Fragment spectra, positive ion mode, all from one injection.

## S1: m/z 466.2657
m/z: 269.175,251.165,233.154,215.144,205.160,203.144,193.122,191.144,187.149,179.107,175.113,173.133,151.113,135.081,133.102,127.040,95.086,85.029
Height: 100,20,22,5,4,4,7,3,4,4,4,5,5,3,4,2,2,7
label: C15H25O4+,C15H23O3+,C15H21O2+,C15H19O+,-,C14H19O+,C12H17O2+,-,C14H19+,-,C12H15O+,C13H17+,C10H15O+,-,-,-,-,C4H5O2+
Annotation: Likely Atractyloside A, CC(C)(OC1OC(CO)C(O)C(O)C1O)C1CCC(O)(CO)C2CC(=O)C(C)(O)C2C1 or a close isomer (C21H36O10, [M+NH4]+). Likely class: Prenol lipids. RT 3.2 min.
Possible structures for C21H36O10 [M+NH4]+ (probability): Atractyloside A, CC(C)(OC1OC(CO)C(O)C(O)C1O)C1CCC(O)(CO)C2CC(=O)C(C)(O)C2C1: 71% | none of these: 29%

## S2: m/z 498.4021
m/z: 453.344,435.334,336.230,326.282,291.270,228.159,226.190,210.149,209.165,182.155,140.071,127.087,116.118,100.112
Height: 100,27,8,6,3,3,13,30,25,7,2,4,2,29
label: C23H49O8+ (C2H7N lost),-,-,-,-,-,-,C12H20NO2+,-,C11H20NO+,-,-,-,-
Annotation: Ion formula probably C25H56NO8+. The call may need more than this one scan. RT 5.0 min.

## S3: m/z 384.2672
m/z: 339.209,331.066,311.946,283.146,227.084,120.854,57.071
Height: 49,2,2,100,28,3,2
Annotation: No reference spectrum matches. Formula candidates: C21H39NO3P+ (score 0.11, explains 78%). Precursor loses C2H7N to 339.209. RT 11.3 min.

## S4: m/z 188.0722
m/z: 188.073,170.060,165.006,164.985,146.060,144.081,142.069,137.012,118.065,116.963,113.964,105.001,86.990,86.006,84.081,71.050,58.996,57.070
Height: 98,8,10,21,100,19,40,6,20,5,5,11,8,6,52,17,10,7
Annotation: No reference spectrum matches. No confident formula. Precursor loses CO2 to 144.081. RT 1.3 min.

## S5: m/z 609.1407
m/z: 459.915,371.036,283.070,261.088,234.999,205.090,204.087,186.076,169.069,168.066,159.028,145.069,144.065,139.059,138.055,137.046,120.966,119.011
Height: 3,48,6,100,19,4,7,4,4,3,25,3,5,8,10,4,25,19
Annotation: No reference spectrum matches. No confident formula. RT 1.0 min.

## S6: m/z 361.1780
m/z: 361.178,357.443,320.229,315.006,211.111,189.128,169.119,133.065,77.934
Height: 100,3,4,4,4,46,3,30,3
label: precursor,-,-,-,-,C13H17O+,C8H18NaO2+,C9H9O+,-
Annotation: Ion formula probably C22H26NaO3+. RT 11.6 min.

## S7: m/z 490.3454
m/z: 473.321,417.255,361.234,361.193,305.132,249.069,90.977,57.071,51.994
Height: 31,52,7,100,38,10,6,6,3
label: -,C25H38O3P+ (C4H11N lost),-,C21H30O3P+,-,C13H14O3P+,-,C4H9+,-
Annotation: Ion formula probably C29H49NO3P+. Likely class: Benzene and substituted derivatives. RT 12.5 min.
Possible structures for C29H45O3P [M+NH4]+ (probability): bis(2,4-ditert-butylphenyl) methyl phosphite, COP(Oc1ccc(C(C)(C)C)cc1C(C)(C)C)Oc1ccc(C(C)(C)C)cc1C(C)(C)C: 30% | CC(C)(C)c1ccc(OP(C)(=O)Oc2ccc(C(C)(C)C)cc2C(C)(C)C)c(C(C)(C)C)c1: 11% | none of these: 59%

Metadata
Sample origin: Mus musculus
MS platform: Q Exactive
Preparation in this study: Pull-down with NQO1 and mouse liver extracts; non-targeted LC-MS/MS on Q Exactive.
Material: liver extract
Study: Functional Metabolomics - NQO1 substrate screen
